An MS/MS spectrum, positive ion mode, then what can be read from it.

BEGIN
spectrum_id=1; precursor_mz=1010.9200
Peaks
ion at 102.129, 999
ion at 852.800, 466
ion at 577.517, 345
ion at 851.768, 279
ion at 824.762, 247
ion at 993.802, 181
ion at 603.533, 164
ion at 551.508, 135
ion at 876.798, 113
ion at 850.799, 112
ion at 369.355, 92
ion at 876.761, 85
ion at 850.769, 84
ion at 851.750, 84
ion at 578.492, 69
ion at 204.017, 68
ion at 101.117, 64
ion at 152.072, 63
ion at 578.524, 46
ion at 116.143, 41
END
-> Low-mass fragments fit 152.072 C8H10NO2+, 102.129 C6H16N+. Formula: undetermined. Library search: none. Eluted at 10.5 min.

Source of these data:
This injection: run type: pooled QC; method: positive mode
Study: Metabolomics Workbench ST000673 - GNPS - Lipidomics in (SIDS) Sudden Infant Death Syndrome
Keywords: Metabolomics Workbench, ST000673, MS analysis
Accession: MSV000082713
